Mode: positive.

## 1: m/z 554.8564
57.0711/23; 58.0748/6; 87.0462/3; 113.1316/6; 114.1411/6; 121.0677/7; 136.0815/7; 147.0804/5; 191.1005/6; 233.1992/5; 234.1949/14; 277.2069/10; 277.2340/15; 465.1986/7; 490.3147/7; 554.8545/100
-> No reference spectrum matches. No formula scored well. Small ions: 113.1316 C8H17+, 57.0711 C4H9+. tR 218 s.

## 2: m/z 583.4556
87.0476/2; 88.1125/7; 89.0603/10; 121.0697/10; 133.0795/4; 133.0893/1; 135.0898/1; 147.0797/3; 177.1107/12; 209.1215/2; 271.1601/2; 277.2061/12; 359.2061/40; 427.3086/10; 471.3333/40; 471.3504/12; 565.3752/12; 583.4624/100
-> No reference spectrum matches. No formula scored well. Small ions: 89.0603 C4H9O2+, 88.1125 C5H14N+. Possible markers: 89.0603 (polyethylene glycol unit). tR 220 s.

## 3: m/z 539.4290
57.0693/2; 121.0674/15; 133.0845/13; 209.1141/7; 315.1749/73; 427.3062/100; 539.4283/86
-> Ion formula C32H59O6+; adduct and structure open. This ion alone may not settle the call. tR 223 s.

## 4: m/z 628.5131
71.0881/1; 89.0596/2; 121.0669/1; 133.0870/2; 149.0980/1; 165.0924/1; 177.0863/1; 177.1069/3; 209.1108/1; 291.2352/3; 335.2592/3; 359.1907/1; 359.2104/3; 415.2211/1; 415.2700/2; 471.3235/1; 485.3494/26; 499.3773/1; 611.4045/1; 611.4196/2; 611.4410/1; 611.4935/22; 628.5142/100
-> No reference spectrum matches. No formula scored well. Small ions: 165.0924 C10H13O2+, 89.0596 C4H9O2+. tR 258 s.

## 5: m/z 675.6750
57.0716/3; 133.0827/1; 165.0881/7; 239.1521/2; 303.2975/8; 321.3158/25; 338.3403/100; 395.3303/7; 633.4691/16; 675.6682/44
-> A weak lead: FA 22:1 amide, C22H43NO, [2M+H]+. This ion alone may not settle the call. tR 272 s.
Fragment ions: 321.3158: C22H41O+; 338.3403: C22H44NO+

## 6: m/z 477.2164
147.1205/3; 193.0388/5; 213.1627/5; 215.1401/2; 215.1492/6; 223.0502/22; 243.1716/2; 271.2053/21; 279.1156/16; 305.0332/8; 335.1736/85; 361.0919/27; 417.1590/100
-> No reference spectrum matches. Formula candidates: C23H33N4O5S+ (90% of fragment height). tR 279 s.

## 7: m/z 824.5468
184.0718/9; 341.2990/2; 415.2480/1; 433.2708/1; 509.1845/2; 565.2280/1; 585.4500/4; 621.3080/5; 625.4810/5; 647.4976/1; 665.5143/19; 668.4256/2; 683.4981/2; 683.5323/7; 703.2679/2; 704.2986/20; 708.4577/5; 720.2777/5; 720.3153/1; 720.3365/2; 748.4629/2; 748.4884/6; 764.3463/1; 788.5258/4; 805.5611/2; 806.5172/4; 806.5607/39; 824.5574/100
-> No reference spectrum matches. No formula scored well. Losses from the precursor: 2 H2O to 788.5258, C2H8NO4P to 683.5323. tR 281 s.

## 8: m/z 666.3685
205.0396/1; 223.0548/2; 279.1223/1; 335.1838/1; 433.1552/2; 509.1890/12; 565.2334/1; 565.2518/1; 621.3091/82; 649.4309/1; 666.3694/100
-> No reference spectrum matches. Formula candidates: C31H56NO14+ (90% of fragment height). Losses from the precursor: C2H7N to 621.3091. tR 282 s.

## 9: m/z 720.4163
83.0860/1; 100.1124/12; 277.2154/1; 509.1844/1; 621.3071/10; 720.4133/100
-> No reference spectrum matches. No formula scored well. Small ions: 100.1124 C6H14N+, 83.0860 C6H11+. tR 285 s.

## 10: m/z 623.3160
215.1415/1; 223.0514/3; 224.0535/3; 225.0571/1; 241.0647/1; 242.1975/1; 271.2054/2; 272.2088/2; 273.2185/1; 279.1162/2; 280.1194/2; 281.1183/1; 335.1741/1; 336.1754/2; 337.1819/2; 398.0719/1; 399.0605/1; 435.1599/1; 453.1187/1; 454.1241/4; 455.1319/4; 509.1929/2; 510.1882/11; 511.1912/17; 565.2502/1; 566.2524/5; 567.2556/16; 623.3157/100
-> Tentative composition C33H51O7P2+. The selected precursor is its M+2 isotope peak. tR 287 s.

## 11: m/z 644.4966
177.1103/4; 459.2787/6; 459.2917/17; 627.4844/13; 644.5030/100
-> Tentative composition C32H70NO11+. A better scan would help confirm this. tR 300 s.

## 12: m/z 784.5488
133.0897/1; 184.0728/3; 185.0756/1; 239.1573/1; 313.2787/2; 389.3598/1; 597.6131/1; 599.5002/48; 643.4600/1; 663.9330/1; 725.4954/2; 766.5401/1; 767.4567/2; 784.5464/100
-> Tentative composition C43H79NO9P+. tR 314 s.
Fragment ions: 184.0728: C5H15NO4P+; 784.5464: C43H79NO9P+ (precursor)

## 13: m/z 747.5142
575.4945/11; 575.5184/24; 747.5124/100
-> Tentative composition C40H76O10P+. A better scan would help confirm this. tR 316 s.
Fragment ions: 575.5184: C34H72O4P+; 747.5124: C40H76O10P+ (precursor)

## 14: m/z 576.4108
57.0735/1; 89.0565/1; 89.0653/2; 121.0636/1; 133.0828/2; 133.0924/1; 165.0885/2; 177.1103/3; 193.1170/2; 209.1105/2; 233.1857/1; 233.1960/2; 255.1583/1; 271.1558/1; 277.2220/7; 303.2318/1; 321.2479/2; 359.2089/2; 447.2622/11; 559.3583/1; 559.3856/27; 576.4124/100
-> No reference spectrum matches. No formula scored well. Losses from the precursor: NH3 to 559.3856. tR 318 s.

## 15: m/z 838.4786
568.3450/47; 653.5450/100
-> Tentative composition C48H69KN3O7+. This ion alone may not settle the call. tR 322 s.
Fragment ions: 568.3450: C37H46NO4+; 653.5450: C45H69N2O+

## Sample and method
Species: Rattus norvegicus
Strain: low capacity runner (LCR)
Method: positive mode
Material: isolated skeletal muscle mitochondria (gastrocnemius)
Treatment: 10 minutes exercise
Dataset: Metabolomics Workbench ST000671 - GNPS - LCR/HCR rat mitochondrial study
